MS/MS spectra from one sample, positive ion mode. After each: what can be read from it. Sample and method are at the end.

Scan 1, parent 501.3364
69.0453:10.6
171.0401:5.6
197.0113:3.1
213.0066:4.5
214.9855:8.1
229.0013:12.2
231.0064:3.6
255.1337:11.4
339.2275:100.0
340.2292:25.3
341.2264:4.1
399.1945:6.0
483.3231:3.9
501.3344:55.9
By mass alone: 171.0401 C6H7N2O4+, 69.0453 C3H5N2+. Eluted at 304 s.

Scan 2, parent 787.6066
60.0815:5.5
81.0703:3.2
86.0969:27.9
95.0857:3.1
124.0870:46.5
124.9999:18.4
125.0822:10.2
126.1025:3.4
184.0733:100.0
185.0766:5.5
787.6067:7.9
Best ion formula, uncertain: C44H85NO8P+. What was isolated is the M+1 isotope of that ion. Eluted at 305 s.

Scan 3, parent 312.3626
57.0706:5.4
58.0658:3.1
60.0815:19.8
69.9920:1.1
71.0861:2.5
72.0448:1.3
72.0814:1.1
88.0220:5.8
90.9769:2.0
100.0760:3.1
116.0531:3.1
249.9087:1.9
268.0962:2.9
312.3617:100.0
[M]+ of C21H46N; a weak lead is trimethyl(octadecyl)azanium, CCCCCCCCCCCCCCCCCC[N+](C)(C)C or something close to it. Likely class: Organonitrogen compounds. Eluted at 305 s.
Ranked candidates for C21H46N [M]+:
  trimethyl(octadecyl)azanium, CCCCCCCCCCCCCCCCCC[N+](C)(C)C (0.67)
  something else (0.33)

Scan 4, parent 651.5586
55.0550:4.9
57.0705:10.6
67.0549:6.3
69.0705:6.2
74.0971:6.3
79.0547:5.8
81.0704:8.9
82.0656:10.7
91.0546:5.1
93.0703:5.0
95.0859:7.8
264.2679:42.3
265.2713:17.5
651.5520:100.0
By mass alone: 95.0859 C7H11+, 82.0656 C5H8N+, 81.0704 C6H9+, 67.0549 C5H7+, 57.0705 C4H9+. Eluted at 305 s.

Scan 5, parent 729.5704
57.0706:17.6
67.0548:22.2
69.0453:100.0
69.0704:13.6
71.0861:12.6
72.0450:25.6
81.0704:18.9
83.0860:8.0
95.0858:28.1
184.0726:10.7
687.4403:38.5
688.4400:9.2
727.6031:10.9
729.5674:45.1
By mass alone: 95.0858 C7H11+, 81.0704 C6H9+, 72.0450 C3H6NO+, 69.0453 C3H5N2+, 67.0548 C5H7+. Eluted at 307 s.

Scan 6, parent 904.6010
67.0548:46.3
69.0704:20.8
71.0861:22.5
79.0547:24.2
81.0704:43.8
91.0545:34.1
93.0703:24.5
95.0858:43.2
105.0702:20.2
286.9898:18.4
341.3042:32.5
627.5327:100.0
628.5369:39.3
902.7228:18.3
By mass alone: 95.0858 C7H11+, 93.0703 C7H9+, 91.0545 C7H7+, 81.0704 C6H9+, 67.0548 C5H7+. Eluted at 307 s.

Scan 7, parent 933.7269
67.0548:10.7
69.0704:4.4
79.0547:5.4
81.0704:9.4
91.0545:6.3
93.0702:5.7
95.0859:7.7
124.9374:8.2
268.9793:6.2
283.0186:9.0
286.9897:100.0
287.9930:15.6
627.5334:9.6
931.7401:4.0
By mass alone: 95.0859 C7H11+, 93.0702 C7H9+, 91.0545 C7H7+, 81.0704 C6H9+, 67.0548 C5H7+. Eluted at 308 s.

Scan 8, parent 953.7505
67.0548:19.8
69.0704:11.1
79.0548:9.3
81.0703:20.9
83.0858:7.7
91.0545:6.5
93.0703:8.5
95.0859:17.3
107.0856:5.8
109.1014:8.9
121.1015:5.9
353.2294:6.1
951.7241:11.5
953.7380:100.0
By mass alone: 95.0859 C7H11+, 81.0703 C6H9+, 79.0548 C6H7+, 69.0704 C5H9+, 67.0548 C5H7+. Eluted at 308 s.

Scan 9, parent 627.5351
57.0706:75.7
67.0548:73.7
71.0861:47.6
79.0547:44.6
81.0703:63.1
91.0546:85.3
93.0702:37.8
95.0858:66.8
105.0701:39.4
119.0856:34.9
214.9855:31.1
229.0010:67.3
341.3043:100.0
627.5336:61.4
Best ion formula, uncertain: C41H71O4+. Eluted at 309 s.

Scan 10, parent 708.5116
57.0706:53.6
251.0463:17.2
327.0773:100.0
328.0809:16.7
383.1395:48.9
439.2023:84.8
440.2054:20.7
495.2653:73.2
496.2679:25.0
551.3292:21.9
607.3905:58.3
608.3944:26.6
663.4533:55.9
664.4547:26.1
Losses from the precursor: C2H7N to 663.4533. By mass alone: 57.0706 C4H9+. Tentative formulas, best first: C37H76NO7P2+ (score 0.14, explains 81%). Eluted at 310 s.

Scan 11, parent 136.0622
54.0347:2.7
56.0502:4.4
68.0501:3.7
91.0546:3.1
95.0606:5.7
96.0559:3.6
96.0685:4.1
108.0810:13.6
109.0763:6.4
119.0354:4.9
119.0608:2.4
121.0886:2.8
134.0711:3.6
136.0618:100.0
Losses from the precursor: NH3 to 119.0354. Ion formula C5H6N5+; adduct and structure open. Eluted at 311 s.

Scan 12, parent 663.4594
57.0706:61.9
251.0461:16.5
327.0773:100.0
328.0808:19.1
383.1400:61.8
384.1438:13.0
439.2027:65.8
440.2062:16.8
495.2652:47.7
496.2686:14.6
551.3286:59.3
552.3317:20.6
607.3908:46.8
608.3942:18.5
By mass alone: 57.0706 C4H9+. Eluted at 311 s.

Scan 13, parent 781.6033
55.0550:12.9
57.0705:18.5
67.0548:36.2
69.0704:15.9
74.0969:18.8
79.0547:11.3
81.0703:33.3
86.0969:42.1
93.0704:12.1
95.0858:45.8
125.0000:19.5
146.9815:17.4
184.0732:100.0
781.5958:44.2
By mass alone: 95.0858 C7H11+, 86.0969 C5H12N+, 81.0703 C6H9+, 74.0969 C4H12N+, 67.0548 C5H7+. Eluted at 312 s.

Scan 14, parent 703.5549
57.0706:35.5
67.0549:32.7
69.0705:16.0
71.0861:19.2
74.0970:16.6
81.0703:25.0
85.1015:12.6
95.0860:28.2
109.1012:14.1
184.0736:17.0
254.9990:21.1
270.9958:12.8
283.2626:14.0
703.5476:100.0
By mass alone: 95.0860 C7H11+, 81.0703 C6H9+, 71.0861 C5H11+, 67.0549 C5H7+, 57.0706 C4H9+. Eluted at 312 s.

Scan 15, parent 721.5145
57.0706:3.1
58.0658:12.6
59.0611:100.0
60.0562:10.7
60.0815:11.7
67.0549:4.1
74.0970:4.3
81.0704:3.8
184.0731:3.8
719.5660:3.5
By mass alone: 60.0815 C3H10N+, 59.0611 C2H7N2+, 58.0658 C3H8N+. Tentative formulas, best first: C44H69N2O6+ (score 0.09, explains 82%). Eluted at 312 s.

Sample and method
Mass spectrometer: Q Exactive Plus
Study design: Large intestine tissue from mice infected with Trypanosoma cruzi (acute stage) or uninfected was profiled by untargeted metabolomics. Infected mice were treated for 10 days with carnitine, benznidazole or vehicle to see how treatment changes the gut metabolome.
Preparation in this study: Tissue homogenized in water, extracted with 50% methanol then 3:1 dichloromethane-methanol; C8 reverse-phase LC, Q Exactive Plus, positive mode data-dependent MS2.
This injection: run type: standard; method: C8 reverse phase, positive mode ddMS2, Q Exactive Plus
Study: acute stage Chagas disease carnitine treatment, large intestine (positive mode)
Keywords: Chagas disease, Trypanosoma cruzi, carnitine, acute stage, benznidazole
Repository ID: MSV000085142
